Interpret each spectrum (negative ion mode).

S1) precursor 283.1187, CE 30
57.035, 0.458 = C3H5O-
59.014, 0.621 = C2H3O2-
83.050, 0.484 = C5H7O-
99.045, 0.601 = C5H7O2- (C9H12O4 lost)
201.025, 1.000
Call: Ion formula probably C14H19O6-. This scan alone may not settle the call. (p = 0.86) The spectrum may be mixed. RT 0.6 min.
Chance of each structure for C14H20O6 [M-H]-: CC1CCC(O)C=CC(=O)OC(C)C(=O)CCC(=O)O1 11%; not listed 89%

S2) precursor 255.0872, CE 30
159.891, 0.631
173.045, 1.000 = C7H9O5- (C5H6O lost)
Call: The ion is C12H15O6-. This scan alone may not settle the call. (p = 0.96) The spectrum may be mixed. RT 0.6 min.

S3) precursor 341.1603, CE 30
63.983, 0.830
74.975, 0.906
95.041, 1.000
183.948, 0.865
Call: Ion formula probably C17H25O7-. This scan alone may not settle the call. Some main peaks are unassigned, so the spectrum may be mixed. The spectrum may be mixed. RT 0.6 min.

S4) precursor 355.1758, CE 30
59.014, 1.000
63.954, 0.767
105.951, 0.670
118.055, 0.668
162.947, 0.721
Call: Ion formula probably C18H27O7-. Some main peaks are unassigned, so the spectrum may be mixed. The spectrum may be mixed. RT 0.6 min.

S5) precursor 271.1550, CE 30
59.014, 0.620 = C2H3O2-
87.009, 1.000 = C3H3O3- (C11H20O2 lost)
117.051, 0.451
183.103, 0.613 = C10H15O3- (C4H8O2 lost)
271.155, 0.463 = C14H23O5- (precursor)
Call: Ion formula probably C14H23O5-. (p = 0.77) The spectrum may be mixed. RT 0.6 min.

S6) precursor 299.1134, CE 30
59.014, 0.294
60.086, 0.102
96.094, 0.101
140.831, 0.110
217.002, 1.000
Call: The ion is C14H19O7-. This ion alone may not settle the call. Some main peaks are unassigned, so the spectrum may be mixed. The spectrum may be mixed. RT 0.6 min.

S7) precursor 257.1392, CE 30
57.034, 0.501 = C3H5O-
63.065, 0.357
63.966, 0.338
73.029, 0.361 = C3H5O2- (C10H16O3 lost)
115.040, 0.433 = C5H7O3- (C8H14O2 lost)
153.092, 0.448 = C9H13O2- (C4H8O3 lost)
257.141, 1.000 = C13H21O5- (precursor)
Call: Ion formula probably C13H21O5-. (p = 0.88) The spectrum may be mixed. RT 0.6 min.
Chance of each structure for C13H22O5 [M-H]-: OCC1=CCC(C(O)OC2C(O)CCC2O)CC1 9%; CC1=CC(=O)CC(C)(C)C1(O)C(O)C(O)C(C)O 4%; not listed 87%

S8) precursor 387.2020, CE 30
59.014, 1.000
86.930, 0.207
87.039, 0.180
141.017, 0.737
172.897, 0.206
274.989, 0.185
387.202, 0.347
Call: Ion formula probably C19H31O8-. This scan alone may not settle the call. Some main peaks are unassigned, so the spectrum may be mixed. The spectrum may be mixed. RT 0.6 min.

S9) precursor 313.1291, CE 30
59.014, 1.000 = C2H3O2-
91.022, 0.414
122.973, 0.239
311.091, 0.243
Call: Ion formula probably C15H21O7-. This scan alone may not settle the call. (p = 0.82) The spectrum may be mixed. RT 0.6 min.

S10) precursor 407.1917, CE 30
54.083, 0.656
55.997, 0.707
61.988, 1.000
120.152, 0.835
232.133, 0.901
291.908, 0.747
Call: Ion formula probably C18H31O10-. This scan alone may not settle the call. Some main peaks are unassigned, so the spectrum may be mixed. RT 0.6 min.

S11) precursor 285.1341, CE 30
59.014, 1.000 = C2H3O2-
87.009, 0.704 = C3H3O3- (C11H18O3 lost)
281.078, 0.540
285.135, 0.675 = C14H21O6- (precursor)
Call: Ion formula probably C14H21O6-. (p = 0.85) The spectrum may be mixed. RT 0.6 min.
Chance of each structure for C14H22O6 [M-H]-: 2-(3,7-dimethylocta-2,6-dienoxy)-3-hydroxybutanedioic acid, CC(C)=CCCC(C)=CCOC(C(=O)O)C(O)C(=O)O 26%; not listed 74%

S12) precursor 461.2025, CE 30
59.014, 1.000 = C2H3O2-
61.988, 0.329
108.092, 0.216
112.891, 0.231
Call: Ion formula probably C21H33O11-. This scan alone may not settle the call. (p = 0.80) The spectrum may be mixed. RT 0.6 min.

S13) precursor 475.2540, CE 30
59.014, 1.000 = C2H3O2-
61.988, 0.488
113.061, 0.354 = C6H9O2-
142.964, 0.380
229.186, 0.410
252.084, 0.359
Call: Ion formula probably C23H39O10-. This ion alone may not settle the call. (p = 0.69) The spectrum may be mixed. RT 0.6 min.

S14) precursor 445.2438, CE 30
59.014, 1.000 = C2H3O2-
76.035, 0.260
87.044, 0.298
128.119, 0.261
143.071, 0.339 = C7H11O3-
395.714, 0.309
Call: Ion formula probably C22H37O9-. (p = 0.65) The spectrum may be mixed. RT 0.6 min.

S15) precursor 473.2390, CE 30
59.014, 1.000 = C2H3O2-
61.988, 0.440
87.008, 0.470 = C3H3O3-
Call: Ion formula probably C23H37O10-. This ion alone may not settle the call. (p = 0.65) The spectrum may be mixed. RT 0.6 min.

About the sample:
Instrument: Thermo Orbitrap ID-X Tribrid
Run type: pooled QC
Method: negative mode lipidomics, C18
Run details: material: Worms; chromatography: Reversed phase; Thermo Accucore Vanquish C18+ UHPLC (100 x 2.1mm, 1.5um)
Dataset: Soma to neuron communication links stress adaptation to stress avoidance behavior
